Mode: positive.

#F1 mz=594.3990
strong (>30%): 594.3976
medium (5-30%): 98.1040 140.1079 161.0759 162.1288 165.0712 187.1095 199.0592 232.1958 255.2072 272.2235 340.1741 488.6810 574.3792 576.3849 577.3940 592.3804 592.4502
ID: Best ion formula, uncertain: C33H56NO8+. This scan alone may not settle the call. Retention time: 4.6 min.
Annotated peaks: 594.3976 precursor | 576.3849 C33H54NO7+ loss of H2O | 340.1741 C17H26NO6+ | 272.2235 C15H30NO3+ | 255.2072 C19H27+ | 199.0592 C9H11O5+ | 187.1095 C13H15O+ | 165.0712 C13H9+ | 162.1288 C11H16N+ | 140.1079 C8H14NO+

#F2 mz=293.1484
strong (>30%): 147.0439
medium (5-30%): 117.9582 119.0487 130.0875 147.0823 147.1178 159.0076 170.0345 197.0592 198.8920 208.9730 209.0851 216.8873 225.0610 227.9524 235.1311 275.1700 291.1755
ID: By mass alone: 130.0875 C6H12NO2+. Tentative formulas, best first: C15H21N2O4+, score 0.12. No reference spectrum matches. Retention time: 2.2 min.

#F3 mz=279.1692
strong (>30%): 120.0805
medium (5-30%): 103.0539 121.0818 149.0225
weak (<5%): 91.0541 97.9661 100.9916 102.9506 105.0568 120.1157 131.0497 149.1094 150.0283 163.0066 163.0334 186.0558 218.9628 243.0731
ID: C15H23N2O3+; most likely C15H22N2O3 as [M+H]+. No structure assigned. Class: Carboxylic acids and derivatives. Retention time: 3.4 min.
Annotated peaks: 149.0225 C8H5O3+ | 131.0497 C9H7O+ | 120.0805 C8H10N+ | 103.0539 C8H7+

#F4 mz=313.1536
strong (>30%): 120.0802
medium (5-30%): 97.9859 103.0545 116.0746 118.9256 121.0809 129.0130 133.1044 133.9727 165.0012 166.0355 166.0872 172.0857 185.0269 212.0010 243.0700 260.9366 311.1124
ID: Best ion formula, uncertain: C18H21N2O3+. Some main peaks are unassigned, so the spectrum may be mixed. Retention time: 3.8 min.

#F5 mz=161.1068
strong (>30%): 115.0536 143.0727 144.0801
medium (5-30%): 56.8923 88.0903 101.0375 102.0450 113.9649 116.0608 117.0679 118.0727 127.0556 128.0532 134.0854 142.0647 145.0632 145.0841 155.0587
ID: Likely Tryptamine, NCCc1c[nH]c2ccccc12 (C10H12N2, [M+H]+). Class: Indoles and derivatives. Retention time: 1.4 min.
Ranked candidates for C10H12N2 [M+H]+: Tryptamine, NCCc1c[nH]c2ccccc12, p=0.80 | none of these, p=0.20
Annotated peaks: 144.0801 C10H10N+ loss of NH3 | 117.0679 C9H9+ loss of CH4N2 | 115.0536 C9H7+ loss of CH6N2 | 101.0375 C8H5+ loss of C2H8N2

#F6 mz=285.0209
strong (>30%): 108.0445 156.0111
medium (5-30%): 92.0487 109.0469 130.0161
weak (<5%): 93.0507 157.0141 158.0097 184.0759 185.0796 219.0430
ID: Likely Sulfachloropyridazine, Nc1ccc(S(=O)(=O)Nc2ccc(Cl)nn2)cc1 (C10H9ClN4O2S, [M+H]+). Class: Benzene and substituted derivatives. Retention time: 3.6 min.
Ranked candidates for C10H9ClN4O2S [M+H]+: Sulfachloropyridazine, Nc1ccc(S(=O)(=O)Nc2ccc(Cl)nn2)cc1, p=0.89 | Sulfaclozine, Nc1ccc(S(=O)(=O)Nc2cncc(Cl)n2)cc1, p=0.04 | none of these, p=0.07
Annotated peaks: 158.0097 C5H5ClN3O+ | 156.0111 C6H6NO2S+ | 130.0161 C4H5ClN3+ | 108.0445 C6H6NO+ | 92.0487 C6H6N+

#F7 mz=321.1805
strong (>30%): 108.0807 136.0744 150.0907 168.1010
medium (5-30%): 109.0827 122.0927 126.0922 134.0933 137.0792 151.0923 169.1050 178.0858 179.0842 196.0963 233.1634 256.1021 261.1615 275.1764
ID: C17H25N2O4+; most likely C17H24N2O4 as [M+H]+. No structure assigned. Retention time: 5.1 min.
Annotated peaks: 275.1764 C16H23N2O2+ loss of CH2O2 | 261.1615 C15H21N2O2+ loss of C2H4O2 | 233.1634 C14H21N2O+ loss of C3H4O3 | 196.0963 C10H14NO3+ | 179.0842 C14H11+ | 178.0858 C10H12NO2+ | 168.1010 C9H14NO2+ | 150.0907 C9H12NO+ | 136.0744 C8H10NO+ | 126.0922 C7H12NO+ | 108.0807 C7H10N+

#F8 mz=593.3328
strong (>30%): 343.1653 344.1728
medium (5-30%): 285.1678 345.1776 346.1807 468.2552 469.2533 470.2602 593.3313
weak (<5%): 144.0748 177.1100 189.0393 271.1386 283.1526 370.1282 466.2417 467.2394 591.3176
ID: C33H45N4O6+; most likely C33H44N4O6 as [M+H]+. No structure assigned. Class: Tetrapyrroles and derivatives. Retention time: 5.3 min.
Ranked candidates for C33H44N4O6 [M+H]+: CCC1=C(C)C(=O)NC1CC1=NC(=Cc2[nH]c(CC3NC(=O)C(CC)C3C)c(C)c2CCC(=O)O)C(CCC(=O)O)=C1C (in silico), p=0.12 | CCC=C(C)C(Cc1[nH]c(C=C2N=C(CC3NC(=O)C(C)=C3CC)C(C)=C2CCC(=O)O)c(CCC(=O)O)c1C)NC=O, p=0.04 | none of these, p=0.84
Annotated peaks: 593.3313 precursor | 470.2602 C26H36N3O5+ | 469.2533 C28H37O6+ | 468.2552 C31H34NO3+ | 466.2417 C31H32NO3+ | 344.1728 C22H22N3O+ | 271.1386 C11H19N4O4+ | 144.0748 C5H10N3O2+

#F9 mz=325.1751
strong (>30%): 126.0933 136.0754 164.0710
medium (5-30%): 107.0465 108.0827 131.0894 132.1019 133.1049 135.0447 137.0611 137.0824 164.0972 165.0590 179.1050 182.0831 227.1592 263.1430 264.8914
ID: Best ion formula, uncertain: C16H25N2O5+. This spectrum alone may not be enough to confirm it. Retention time: 3.8 min.
Annotated peaks: 179.1050 C11H15O2+ | 164.0710 C9H10NO2+ | 137.0611 C8H9O2+ | 136.0754 C8H10NO+ | 135.0447 C8H7O2+ | 132.1019 C6H14NO2+ | 107.0465 C2H7N2O3+

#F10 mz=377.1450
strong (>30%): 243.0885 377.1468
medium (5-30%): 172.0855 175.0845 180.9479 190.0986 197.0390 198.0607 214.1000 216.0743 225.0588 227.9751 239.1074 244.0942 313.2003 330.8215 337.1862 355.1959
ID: Likely Riboflavin, Cc1cc2nc3c(=O)[nH]c(=O)nc-3n(CC(O)C(O)C(O)CO)c2cc1C (C17H20N4O6, [M+H]+). Class: Pteridines and derivatives. Retention time: 3.3 min.
Ranked candidates for C17H20N4O6 [M+H]+: Riboflavin, Cc1cc2nc3c(=O)[nH]c(=O)nc-3n(CC(O)C(O)C(O)CO)c2cc1C, p=0.74 | Cc1cc2nc(-c3nnco3)c(=O)n(CC(O)C(O)C(O)CO)c2cc1C, p=0.08 | Cc1cc2nc3[nH]c(=O)n(CC(O)C(O)C(O)CO)c(=O)c3nc2cc1C, p=0.04 | Cc1cccc2c1nc1c(=O)n(C)c(=O)nc-1n2CC(O)C(O)C(O)CO, p=0.04 | none of these, p=0.10
Annotated peaks: 377.1468 precursor | 225.0588 C8H9N4O4+ | 216.0743 C11H10N3O2+ | 175.0845 C10H11N2O+ | 172.0855 C10H10N3+

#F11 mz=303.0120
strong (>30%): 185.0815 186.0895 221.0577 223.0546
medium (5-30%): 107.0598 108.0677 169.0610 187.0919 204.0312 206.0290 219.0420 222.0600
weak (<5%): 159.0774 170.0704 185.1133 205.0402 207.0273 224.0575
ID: Losses from the precursor: SO3 to 223.0546. Tentative formulas, best first: C12H13Cl2N2OS+, score 0.33. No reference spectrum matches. Retention time: 0.8 min.

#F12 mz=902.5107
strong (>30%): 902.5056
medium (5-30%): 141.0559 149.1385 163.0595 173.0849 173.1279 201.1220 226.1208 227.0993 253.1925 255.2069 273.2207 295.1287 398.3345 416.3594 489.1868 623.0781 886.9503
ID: Best ion formula, uncertain: C45H76NO17+. This scan alone may not settle the call. Retention time: 5.3 min.
Ranked candidates for C45H75NO17 [M+H]+: CC1CCC2(NC1)OC1CC3C4CCC5CC(OC6OC(CO)C(OC7OC(CO)C(O)C(O)C7OC7OC(CO)C(O)C(O)C7O)C(O)C6O)CCC5(C)C4CCC3(C)C1C2C, p=0.25 | none of these, p=0.75
Annotated peaks: 902.5056 precursor | 295.1287 C19H19O3+ | 273.2207 C19H29O+ | 253.1925 C19H25+ | 226.1208 C15H16NO+ | 163.0595 C6H11O5+ | 141.0559 C7H9O3+

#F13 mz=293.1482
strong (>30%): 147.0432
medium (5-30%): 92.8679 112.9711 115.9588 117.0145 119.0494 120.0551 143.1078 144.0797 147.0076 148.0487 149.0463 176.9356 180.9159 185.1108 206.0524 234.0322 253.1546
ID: Tentative formulas, best first: C15H21N2O4+, score 0.24. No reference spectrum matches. Retention time: 2.2 min.

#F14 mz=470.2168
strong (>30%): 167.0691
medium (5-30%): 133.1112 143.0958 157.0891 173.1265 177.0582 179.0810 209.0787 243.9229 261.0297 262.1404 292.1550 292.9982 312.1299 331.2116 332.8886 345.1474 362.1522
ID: Formula: undetermined. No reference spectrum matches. Retention time: 4.5 min.

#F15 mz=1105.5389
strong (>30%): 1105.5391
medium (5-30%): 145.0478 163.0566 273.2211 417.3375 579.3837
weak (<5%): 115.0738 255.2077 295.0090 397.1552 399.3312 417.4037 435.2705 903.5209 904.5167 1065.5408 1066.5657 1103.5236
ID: Best ion formula, uncertain: C53H85O24+. Retention time: 5.3 min.
Annotated peaks: 1105.5391 precursor | 417.4037 C29H53O+ | 417.3375 C27H45O3+ | 397.1552 C30H21O+ | 295.0090 C12H7O9+ | 273.2211 C19H29O+ | 255.2077 C19H27+ | 145.0478 C6H9O4+ | 115.0738 C6H11O2+

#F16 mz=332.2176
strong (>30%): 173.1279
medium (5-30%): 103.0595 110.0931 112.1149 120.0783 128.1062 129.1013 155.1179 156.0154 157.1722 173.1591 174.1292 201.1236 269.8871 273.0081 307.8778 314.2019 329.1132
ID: Best ion formula, uncertain: C15H30N3O5+. Retention time: 2.5 min.
Ranked candidates for C15H29N3O5 [M+H]+: Thr-Val-Leu, CC(C)CC(NC(=O)C(NC(=O)C(N)C(C)O)C(C)C)C(=O)O, p=0.15 | Ser-Leu-Leu, CC(C)CC(NC(=O)C(CC(C)C)NC(=O)C(N)CO)C(=O)O, p=0.10 | Ser-Ile-Ile, CCC(C)C(NC(=O)C(NC(=O)C(N)CO)C(C)CC)C(=O)O, p=0.06 | Ser-Leu-Ile, CCC(C)C(NC(=O)C(CC(C)C)NC(=O)C(N)CO)C(=O)O, p=0.04 | Ser-Ile-Leu, CCC(C)C(NC(=O)C(N)CO)C(=O)NC(CC(C)C)C(=O)O, p=0.03 | none of these, p=0.62
Annotated peaks: 201.1236 C9H17N2O3+ | 173.1279 C8H17N2O2+ | 155.1179 C8H15N2O+ | 129.1013 C6H13N2O+ | 128.1062 C7H14NO+

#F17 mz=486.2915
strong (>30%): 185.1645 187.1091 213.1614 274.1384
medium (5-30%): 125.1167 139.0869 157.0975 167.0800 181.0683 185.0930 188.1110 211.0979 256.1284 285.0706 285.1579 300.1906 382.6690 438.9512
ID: Best ion formula, uncertain: C22H40N5O7+. Retention time: 2.4 min.
Ranked candidates for C22H39N5O7 [M+H]+: CC(C)CC(NC(=O)C(N)C(C)C)C(=O)NC(CO)C(=O)N1CCCC1C(=O)NC(C)C(=O)O, p=0.21 | none of these, p=0.79
Annotated peaks: 300.1906 C14H26N3O4+ | 285.1579 C12H21N4O4+ | 285.0706 C11H13N2O7+ | 274.1384 C11H20N3O5+ | 256.1284 C11H18N3O4+ | 185.1645 C10H21N2O+ | 185.0930 C8H13N2O3+ | 167.0800 C8H11N2O2+ | 157.0975 C7H13N2O2+ | 139.0869 C7H11N2O+

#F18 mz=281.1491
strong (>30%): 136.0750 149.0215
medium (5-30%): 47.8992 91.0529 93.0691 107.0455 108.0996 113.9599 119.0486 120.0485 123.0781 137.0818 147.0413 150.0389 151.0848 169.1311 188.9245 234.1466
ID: C14H21N2O4+; most likely C14H20N2O4 as [M+H]+. No structure assigned. Class: Carboxylic acids and derivatives. Retention time: 0.7 min.
Annotated peaks: 151.0848 C8H11N2O+ | 149.0215 C8H5O3+ | 147.0413 C4H7N2O4+ | 137.0818 C5H13O4+ | 136.0750 C8H10NO+ | 119.0486 C8H7O+ | 107.0455 C2H7N2O3+ | 93.0691 C7H9+ | 91.0529 C7H7+

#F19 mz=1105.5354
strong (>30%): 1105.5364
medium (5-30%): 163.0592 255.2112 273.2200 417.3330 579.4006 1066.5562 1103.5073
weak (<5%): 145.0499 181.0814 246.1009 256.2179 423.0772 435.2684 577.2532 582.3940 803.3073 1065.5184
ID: Best ion formula, uncertain: C53H85O24+. This scan alone may not settle the call. Retention time: 5.3 min.
Annotated peaks: 1105.5364 precursor | 1065.5184 C50H81O24+ loss of C3H4 | 803.3073 C33H55O22+ | 417.3330 C27H45O3+ | 273.2200 C19H29O+ | 255.2112 C19H27+ | 163.0592 C6H11O5+ | 145.0499 C6H9O4+

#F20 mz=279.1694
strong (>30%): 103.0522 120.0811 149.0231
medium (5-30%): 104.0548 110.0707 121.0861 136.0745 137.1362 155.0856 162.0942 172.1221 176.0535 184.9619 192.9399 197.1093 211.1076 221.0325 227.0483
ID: Best ion formula, uncertain: C15H23N2O3+. Retention time: 3.1 min.
Annotated peaks: 211.1076 C10H15N2O3+ loss of C5H8 | 155.0856 C12H11+ | 149.0231 C8H5O3+ | 136.0745 C8H10NO+ | 120.0811 C8H10N+ | 103.0522 C8H7+

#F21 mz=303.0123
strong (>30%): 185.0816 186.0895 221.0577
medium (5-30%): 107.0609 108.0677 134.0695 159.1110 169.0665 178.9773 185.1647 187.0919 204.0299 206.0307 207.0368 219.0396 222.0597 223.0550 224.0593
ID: Losses from the precursor: SO3 to 223.0550. Tentative formulas, best first: C12H13Cl2N2OS+, score 0.41. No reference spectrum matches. Retention time: 0.9 min.

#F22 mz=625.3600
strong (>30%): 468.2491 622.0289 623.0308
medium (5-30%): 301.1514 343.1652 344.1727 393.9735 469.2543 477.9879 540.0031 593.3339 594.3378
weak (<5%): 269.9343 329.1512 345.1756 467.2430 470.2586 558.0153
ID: The ion is C34H49N4O7+. This scan alone may not settle the call. Some main peaks are unassigned, so the spectrum may be mixed. Retention time: 5.3 min.

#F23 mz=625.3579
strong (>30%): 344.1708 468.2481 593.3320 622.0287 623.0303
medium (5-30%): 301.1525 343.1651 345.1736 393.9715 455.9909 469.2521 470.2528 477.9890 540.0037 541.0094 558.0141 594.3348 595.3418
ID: C34H49N4O7+; most likely C34H48N4O7 as [M+H]+. No structure assigned. Class: Tetrapyrroles and derivatives. Retention time: 5.3 min.
Annotated peaks: 593.3320 C33H45N4O6+ loss of CH4O

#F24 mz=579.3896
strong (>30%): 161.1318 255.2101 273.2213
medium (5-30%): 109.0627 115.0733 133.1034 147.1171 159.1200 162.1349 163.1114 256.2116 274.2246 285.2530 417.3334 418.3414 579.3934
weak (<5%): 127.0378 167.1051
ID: Tentatively Timosaponin a1, CC1CCC2(OC1)OC1CC3C4CCC5CC(OC6OC(CO)C(O)C(O)C6O)CCC5(C)C4CCC3(C)C1C2C or a related isomer (C33H54O8, [M+H]+). Retention time: 5.3 min.
Ranked candidates: Timosaponin a1, CC1CCC2(OC1)OC1CC3C4CCC5CC(OC6OC(CO)C(O)C(O)C6O)CCC5(C)C4CCC3(C)C1C2C as [M+H]+, p=0.12 | Asparagoside B, CC(CCC1(O)OC2CC3C4CCC5CC(O)CCC5(C)C4CCC3(C)C2C1C)COC1OC(CO)C(O)C(O)C1O as [M+H-H2O]+, p=0.07 | none of these, p=0.81
Annotated peaks: 579.3934 precursor | 417.3334 C27H45O3+ | 273.2213 C19H29O+ | 255.2101 C19H27+ | 167.1051 C10H15O2+ | 163.1114 C11H15O+ | 161.1318 C12H17+ | 147.1171 C11H15+ | 127.0378 C6H7O3+ | 115.0733 C6H11O2+ | 109.0627 C7H9O+

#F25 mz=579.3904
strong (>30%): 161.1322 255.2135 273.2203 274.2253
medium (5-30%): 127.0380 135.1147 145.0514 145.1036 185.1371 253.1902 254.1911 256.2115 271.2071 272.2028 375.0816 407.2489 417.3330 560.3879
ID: The ion is C33H55O8+. This scan alone may not settle the call. Retention time: 5.2 min.

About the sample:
Species: Homo sapiens
MS platform: maXis
Study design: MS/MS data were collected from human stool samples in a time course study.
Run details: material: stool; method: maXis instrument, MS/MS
Data set: Human Stool Study from Human Stool
MassIVE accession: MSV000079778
